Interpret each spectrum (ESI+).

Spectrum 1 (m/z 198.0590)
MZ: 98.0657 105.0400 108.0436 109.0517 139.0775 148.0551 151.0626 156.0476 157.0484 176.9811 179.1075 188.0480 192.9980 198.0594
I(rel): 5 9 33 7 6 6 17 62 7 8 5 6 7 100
assignment: - - [C6H6NO+ (C3H6OS lost)] [C6H7NO+•] - - [C8H9NO2+•] [C7H10NOS+ (C2H2O lost)] - - - - - [C9H12NO2S+ (precursor)]
ID: Best ion formula, uncertain: C9H12NO2S+. Confidence 0.79. It comes off at 2.1 min.

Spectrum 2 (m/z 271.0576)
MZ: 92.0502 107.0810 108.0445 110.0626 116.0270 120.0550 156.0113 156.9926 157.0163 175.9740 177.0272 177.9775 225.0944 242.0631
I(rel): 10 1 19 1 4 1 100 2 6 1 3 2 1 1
assignment: [C6H6N+] - [C6H6NO+] - - - [C6H6NO2S+] - - - - - - -
ID: Best ion formula, uncertain: C11H15N2O2S2+. Confidence 0.53. It comes off at 2.3 min.

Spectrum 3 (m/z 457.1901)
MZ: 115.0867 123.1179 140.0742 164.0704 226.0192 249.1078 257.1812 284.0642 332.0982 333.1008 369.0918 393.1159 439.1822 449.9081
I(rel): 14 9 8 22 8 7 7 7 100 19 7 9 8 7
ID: Small ions: 123.1179 C9H15+, 115.0867 C5H11N2O+. Formula: undetermined. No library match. It comes off at 2.9 min.

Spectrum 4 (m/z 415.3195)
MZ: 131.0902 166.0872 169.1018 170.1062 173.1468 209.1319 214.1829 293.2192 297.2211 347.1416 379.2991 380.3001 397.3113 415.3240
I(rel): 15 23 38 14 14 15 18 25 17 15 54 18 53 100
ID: Mass differences fit 2 H2O to 379.2991. Small ions: 169.1018 C13H13+, 166.0872 C9H12NO2+. Formula: undetermined. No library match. It comes off at 4.3 min.

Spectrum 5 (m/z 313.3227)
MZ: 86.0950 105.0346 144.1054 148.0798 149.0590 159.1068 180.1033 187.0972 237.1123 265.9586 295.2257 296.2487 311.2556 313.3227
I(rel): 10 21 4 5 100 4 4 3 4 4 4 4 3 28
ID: Best ion formula, uncertain: C19H41N2O+. A better scan would help confirm this. Some main peaks are unassigned, so the spectrum may be mixed. It comes off at 5.3 min.

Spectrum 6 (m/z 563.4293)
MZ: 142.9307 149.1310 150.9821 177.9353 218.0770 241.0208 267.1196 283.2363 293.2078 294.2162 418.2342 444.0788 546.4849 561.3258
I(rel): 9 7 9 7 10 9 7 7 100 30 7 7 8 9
assignment: - - - - - - [C12H20NaO5+] - [C16H30NaO3+] - - - - -
ID: Best ion formula, uncertain: C32H60NaO6+. Another ion of the same compound would help confirm this. Confidence 0.73. It comes off at 5.8 min.

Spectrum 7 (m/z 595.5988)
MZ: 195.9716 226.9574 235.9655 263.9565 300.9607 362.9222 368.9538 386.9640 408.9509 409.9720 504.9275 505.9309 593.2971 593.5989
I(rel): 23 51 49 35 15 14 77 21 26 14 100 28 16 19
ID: Likely inorganic or metal-containing ion. Confidence 0.65. It comes off at 10.4 min.

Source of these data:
Sample origin: Homo sapiens
Mass spectrometer: impact
Study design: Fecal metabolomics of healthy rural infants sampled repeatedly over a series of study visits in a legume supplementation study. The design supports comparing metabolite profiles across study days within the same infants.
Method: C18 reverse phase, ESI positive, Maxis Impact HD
Extract: ethanol-water (9:1)
Time: day 6
Material: feces
Clinical group: healthy
Title: Malawi Legume Study
